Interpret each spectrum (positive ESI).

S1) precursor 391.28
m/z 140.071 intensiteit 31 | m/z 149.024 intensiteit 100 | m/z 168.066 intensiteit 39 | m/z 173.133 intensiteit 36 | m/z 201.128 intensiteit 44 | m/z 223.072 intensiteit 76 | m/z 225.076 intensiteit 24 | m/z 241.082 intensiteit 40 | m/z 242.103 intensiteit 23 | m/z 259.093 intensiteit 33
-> By mass alone: 173.133 C13H17+. Elutes at 40.7 min.

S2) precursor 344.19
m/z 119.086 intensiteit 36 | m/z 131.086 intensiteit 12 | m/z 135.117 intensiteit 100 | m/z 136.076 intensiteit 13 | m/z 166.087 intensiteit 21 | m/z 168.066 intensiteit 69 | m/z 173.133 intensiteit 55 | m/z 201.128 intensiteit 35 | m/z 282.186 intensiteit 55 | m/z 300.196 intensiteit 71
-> By mass alone: 173.133 C13H17+, 131.086 C10H11+, 119.086 C9H11+. Elutes at 40.7 min.

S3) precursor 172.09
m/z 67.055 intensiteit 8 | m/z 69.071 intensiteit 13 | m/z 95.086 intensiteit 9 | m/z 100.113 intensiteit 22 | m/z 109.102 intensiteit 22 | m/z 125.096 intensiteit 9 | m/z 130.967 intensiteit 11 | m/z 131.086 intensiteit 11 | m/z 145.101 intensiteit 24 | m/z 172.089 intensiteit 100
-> By mass alone: 131.086 C10H11+, 109.102 C8H13+, 95.086 C7H11+, 69.071 C5H9+, 67.055 C5H7+. Elutes at 40.7 min.

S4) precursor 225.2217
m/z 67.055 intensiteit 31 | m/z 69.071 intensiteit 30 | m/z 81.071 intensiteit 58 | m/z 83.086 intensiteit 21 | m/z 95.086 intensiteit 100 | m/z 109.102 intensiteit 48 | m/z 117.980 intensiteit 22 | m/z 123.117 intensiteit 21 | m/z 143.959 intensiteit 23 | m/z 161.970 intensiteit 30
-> By mass alone: 123.117 C9H15+, 109.102 C8H13+, 95.086 C7H11+, 83.086 C6H11+, 81.071 C6H9+, 69.071 C5H9+, 67.055 C5H7+. Elutes at 40.7 min.

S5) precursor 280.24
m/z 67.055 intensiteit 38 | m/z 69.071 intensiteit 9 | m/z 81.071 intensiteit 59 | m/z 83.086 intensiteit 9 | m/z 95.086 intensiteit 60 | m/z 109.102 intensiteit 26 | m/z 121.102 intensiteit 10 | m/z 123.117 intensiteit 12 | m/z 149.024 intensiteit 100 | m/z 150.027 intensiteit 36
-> By mass alone: 123.117 C9H15+, 121.102 C9H13+, 109.102 C8H13+, 95.086 C7H11+, 83.086 C6H11+, 81.071 C6H9+, 69.071 C5H9+, 67.055 C5H7+. Elutes at 40.7 min.

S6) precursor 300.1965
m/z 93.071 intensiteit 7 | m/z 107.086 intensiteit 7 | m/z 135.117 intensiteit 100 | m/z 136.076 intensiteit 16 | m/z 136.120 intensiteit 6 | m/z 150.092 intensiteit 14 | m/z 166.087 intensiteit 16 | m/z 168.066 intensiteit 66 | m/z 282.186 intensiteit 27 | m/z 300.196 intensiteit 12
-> By mass alone: 107.086 C8H11+, 93.071 C7H9+. Elutes at 40.7 min.

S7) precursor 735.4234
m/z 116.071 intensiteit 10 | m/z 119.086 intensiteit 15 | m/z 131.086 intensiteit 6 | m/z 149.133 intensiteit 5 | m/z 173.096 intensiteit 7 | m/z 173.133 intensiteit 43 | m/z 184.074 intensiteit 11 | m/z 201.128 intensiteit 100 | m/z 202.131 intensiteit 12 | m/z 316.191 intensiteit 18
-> By mass alone: 173.133 C13H17+, 131.086 C10H11+, 119.086 C9H11+, 116.071 C5H10NO2+. Elutes at 40.7 min.

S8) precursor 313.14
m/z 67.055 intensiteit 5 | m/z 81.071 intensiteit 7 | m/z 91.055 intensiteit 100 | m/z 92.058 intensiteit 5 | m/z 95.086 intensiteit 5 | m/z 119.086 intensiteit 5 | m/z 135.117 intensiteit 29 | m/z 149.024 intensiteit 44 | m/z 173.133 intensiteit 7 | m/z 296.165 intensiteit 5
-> By mass alone: 173.133 C13H17+, 95.086 C7H11+, 91.055 C7H7+, 81.071 C6H9+, 67.055 C5H7+. Elutes at 40.7 min.

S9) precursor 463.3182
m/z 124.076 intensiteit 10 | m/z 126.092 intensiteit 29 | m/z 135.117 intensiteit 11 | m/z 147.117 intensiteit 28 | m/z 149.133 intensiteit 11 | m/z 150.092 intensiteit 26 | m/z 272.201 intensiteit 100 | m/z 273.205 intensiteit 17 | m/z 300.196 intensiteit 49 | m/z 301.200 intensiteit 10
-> By mass alone: 147.117 C11H15+, 126.092 C7H12NO+, 124.076 C7H10NO+. Elutes at 40.7 min.

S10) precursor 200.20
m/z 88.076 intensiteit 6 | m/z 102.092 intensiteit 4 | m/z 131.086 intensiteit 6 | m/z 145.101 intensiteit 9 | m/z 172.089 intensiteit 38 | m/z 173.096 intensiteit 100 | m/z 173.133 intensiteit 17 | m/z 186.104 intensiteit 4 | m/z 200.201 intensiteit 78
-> By mass alone: 88.076 C4H10NO+. Elutes at 40.7 min.

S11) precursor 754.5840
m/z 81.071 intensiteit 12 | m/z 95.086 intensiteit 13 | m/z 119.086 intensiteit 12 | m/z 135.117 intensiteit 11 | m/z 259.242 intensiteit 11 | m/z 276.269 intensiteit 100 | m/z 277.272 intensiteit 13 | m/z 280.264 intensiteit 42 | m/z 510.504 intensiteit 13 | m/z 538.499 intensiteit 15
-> By mass alone: 119.086 C9H11+, 95.086 C7H11+, 81.071 C6H9+. Elutes at 40.8 min.

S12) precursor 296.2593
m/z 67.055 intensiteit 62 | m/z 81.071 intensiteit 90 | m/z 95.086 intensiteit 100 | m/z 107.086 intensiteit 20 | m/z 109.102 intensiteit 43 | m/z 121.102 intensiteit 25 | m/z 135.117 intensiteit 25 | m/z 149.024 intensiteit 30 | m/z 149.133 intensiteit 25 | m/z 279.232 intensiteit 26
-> By mass alone: 121.102 C9H13+, 109.102 C8H13+, 107.086 C8H11+, 95.086 C7H11+, 81.071 C6H9+, 67.055 C5H7+. Elutes at 40.8 min.

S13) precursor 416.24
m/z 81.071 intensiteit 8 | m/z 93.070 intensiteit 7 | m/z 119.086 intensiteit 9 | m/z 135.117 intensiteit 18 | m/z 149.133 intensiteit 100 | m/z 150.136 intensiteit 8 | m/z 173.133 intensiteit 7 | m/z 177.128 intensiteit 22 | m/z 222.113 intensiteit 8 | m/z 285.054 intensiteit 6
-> By mass alone: 173.133 C13H17+, 119.086 C9H11+, 93.070 C7H9+, 81.071 C6H9+. Elutes at 40.8 min.

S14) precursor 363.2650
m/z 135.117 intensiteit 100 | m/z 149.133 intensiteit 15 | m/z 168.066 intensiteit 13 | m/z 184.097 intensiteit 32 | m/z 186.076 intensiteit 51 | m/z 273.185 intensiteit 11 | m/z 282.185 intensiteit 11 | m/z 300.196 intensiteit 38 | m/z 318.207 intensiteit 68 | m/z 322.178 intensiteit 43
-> Not annotated. Elutes at 40.8 min.

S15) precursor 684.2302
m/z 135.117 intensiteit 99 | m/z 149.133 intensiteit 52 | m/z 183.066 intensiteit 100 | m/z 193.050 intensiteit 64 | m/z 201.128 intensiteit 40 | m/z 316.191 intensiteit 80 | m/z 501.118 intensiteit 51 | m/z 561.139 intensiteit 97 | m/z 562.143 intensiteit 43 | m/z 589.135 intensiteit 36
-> Unassigned. Elutes at 40.8 min.

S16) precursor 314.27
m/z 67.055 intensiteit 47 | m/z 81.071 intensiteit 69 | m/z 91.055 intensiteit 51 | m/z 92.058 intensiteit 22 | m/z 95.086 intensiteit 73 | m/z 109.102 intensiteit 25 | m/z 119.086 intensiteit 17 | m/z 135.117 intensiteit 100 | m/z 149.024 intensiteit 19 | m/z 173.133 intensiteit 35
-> By mass alone: 109.102 C8H13+, 95.086 C7H11+, 91.055 C7H7+, 81.071 C6H9+, 67.055 C5H7+. Elutes at 40.8 min.

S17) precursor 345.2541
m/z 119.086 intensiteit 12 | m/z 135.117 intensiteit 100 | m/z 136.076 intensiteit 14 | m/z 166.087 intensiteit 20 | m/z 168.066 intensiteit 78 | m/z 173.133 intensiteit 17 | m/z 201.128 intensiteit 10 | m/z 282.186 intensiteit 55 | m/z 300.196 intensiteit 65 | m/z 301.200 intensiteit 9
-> By mass alone: 173.133 C13H17+, 119.086 C9H11+. Elutes at 40.8 min.

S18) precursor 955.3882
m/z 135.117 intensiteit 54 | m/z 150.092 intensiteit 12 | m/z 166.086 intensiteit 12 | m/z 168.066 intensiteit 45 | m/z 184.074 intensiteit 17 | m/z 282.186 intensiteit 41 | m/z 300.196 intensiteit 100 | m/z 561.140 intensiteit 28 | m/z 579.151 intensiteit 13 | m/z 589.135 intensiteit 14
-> Unknown. Elutes at 40.8 min.

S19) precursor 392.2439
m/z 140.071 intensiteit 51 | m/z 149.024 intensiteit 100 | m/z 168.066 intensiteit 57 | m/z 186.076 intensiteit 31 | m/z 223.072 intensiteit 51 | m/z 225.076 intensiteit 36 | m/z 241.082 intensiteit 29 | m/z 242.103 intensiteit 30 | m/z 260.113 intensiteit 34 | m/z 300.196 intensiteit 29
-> Not annotated. Elutes at 40.8 min.

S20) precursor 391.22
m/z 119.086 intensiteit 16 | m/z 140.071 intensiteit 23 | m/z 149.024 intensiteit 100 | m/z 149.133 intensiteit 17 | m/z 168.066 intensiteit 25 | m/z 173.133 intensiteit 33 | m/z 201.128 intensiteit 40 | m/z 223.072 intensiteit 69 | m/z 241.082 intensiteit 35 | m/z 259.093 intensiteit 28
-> By mass alone: 173.133 C13H17+, 119.086 C9H11+. Elutes at 40.8 min.

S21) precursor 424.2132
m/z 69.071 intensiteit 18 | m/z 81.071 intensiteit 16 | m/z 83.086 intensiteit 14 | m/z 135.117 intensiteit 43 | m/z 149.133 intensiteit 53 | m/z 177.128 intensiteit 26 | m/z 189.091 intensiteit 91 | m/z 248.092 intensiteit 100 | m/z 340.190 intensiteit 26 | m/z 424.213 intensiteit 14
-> By mass alone: 83.086 C6H11+, 81.071 C6H9+, 69.071 C5H9+. Elutes at 40.9 min.

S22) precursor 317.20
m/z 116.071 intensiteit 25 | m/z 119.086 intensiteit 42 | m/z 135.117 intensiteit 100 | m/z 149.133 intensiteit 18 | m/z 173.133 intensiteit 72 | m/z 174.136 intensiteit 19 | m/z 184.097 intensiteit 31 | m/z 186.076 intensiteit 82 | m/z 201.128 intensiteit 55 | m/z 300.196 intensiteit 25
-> By mass alone: 173.133 C13H17+, 119.086 C9H11+, 116.071 C5H10NO2+. Elutes at 40.9 min.

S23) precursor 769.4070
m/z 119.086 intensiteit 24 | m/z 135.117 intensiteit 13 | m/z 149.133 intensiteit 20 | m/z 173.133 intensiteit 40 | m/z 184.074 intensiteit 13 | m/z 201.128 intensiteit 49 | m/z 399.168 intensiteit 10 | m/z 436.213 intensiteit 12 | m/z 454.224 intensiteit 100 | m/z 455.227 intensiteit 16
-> By mass alone: 173.133 C13H17+, 119.086 C9H11+. Elutes at 40.9 min.

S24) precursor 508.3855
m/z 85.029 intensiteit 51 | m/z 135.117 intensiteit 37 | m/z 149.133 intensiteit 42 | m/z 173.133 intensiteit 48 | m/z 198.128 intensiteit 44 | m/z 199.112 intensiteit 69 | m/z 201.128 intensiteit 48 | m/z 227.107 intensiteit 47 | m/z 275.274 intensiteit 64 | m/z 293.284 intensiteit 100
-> By mass alone: 173.133 C13H17+, 85.029 C4H5O2+. Elutes at 40.9 min.

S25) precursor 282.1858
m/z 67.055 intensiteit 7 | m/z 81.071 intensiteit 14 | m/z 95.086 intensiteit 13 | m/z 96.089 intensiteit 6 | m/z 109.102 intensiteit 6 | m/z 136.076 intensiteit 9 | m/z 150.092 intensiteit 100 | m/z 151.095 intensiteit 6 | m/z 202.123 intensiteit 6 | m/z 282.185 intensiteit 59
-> By mass alone: 109.102 C8H13+, 95.086 C7H11+, 81.071 C6H9+, 67.055 C5H7+. Elutes at 40.9 min.

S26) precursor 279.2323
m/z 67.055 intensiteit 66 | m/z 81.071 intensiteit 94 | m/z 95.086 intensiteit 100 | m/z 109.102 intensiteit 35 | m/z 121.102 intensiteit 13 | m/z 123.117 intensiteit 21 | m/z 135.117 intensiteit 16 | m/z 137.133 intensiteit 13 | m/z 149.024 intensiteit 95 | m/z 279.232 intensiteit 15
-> By mass alone: 137.133 C10H17+, 123.117 C9H15+, 121.102 C9H13+, 109.102 C8H13+, 95.086 C7H11+, 81.071 C6H9+, 67.055 C5H7+. Elutes at 40.9 min.

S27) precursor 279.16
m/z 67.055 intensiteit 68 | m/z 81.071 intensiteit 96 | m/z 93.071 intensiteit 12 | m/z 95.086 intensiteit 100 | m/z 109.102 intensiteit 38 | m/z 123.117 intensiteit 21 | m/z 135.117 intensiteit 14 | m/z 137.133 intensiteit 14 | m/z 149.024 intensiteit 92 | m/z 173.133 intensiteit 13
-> By mass alone: 173.133 C13H17+, 137.133 C10H17+, 123.117 C9H15+, 109.102 C8H13+, 95.086 C7H11+, 93.071 C7H9+, 81.071 C6H9+, 67.055 C5H7+. Elutes at 40.9 min.

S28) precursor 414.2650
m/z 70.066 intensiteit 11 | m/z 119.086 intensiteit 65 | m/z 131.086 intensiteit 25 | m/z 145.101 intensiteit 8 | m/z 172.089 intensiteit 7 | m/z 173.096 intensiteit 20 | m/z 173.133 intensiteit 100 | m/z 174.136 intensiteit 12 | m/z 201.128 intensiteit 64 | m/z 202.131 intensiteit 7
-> By mass alone: 173.133 C13H17+, 145.101 C11H13+, 131.086 C10H11+, 119.086 C9H11+, 70.066 C4H8N+. Elutes at 40.9 min.

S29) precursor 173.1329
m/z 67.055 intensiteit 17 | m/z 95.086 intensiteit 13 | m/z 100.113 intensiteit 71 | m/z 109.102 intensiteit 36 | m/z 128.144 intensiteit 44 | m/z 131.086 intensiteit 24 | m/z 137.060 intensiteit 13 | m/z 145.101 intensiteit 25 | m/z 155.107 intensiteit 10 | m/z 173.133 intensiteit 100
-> By mass alone: 145.101 C11H13+, 131.086 C10H11+, 95.086 C7H11+, 67.055 C5H7+. Elutes at 40.9 min.

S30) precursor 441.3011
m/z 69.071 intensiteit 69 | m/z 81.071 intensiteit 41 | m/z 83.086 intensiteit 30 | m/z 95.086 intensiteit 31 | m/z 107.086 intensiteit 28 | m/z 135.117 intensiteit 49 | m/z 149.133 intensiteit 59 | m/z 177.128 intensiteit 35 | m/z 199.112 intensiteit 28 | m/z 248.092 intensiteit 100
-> By mass alone: 107.086 C8H11+, 95.086 C7H11+, 83.086 C6H11+, 81.071 C6H9+, 69.071 C5H9+. Elutes at 41.0 min.

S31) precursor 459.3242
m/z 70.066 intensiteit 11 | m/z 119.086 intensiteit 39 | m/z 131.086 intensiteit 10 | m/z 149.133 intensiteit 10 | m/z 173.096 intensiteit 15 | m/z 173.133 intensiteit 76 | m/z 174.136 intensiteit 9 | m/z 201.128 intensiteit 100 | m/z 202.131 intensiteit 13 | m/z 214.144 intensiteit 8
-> By mass alone: 173.133 C13H17+, 131.086 C10H11+, 119.086 C9H11+, 70.066 C4H8N+. Elutes at 41.0 min.

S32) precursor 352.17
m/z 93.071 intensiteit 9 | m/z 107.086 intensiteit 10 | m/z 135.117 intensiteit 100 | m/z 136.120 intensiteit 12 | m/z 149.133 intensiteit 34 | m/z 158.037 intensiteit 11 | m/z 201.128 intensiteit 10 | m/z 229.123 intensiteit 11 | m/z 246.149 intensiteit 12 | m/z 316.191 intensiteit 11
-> By mass alone: 107.086 C8H11+, 93.071 C7H9+. Elutes at 41.0 min.

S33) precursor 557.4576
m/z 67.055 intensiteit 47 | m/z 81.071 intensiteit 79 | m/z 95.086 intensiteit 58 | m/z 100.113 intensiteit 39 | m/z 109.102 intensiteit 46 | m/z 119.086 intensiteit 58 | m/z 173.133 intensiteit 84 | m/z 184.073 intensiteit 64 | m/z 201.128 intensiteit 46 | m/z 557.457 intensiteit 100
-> By mass alone: 173.133 C13H17+, 119.086 C9H11+, 109.102 C8H13+, 100.113 C6H14N+, 95.086 C7H11+, 81.071 C6H9+, 67.055 C5H7+. Elutes at 41.0 min.

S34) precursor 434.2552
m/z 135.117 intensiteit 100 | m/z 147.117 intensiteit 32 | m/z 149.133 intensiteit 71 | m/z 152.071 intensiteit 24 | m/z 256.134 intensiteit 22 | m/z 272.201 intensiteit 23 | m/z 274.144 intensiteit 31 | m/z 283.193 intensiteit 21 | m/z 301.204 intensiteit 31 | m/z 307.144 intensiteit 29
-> By mass alone: 147.117 C11H15+. Elutes at 41.0 min.

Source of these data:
Source: Aspergillus aculeatus
MS platform: Q Exactive
Study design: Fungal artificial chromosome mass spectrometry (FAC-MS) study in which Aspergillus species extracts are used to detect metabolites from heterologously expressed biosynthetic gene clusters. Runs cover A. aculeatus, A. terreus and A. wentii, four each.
Title: FAC-MS A terreus
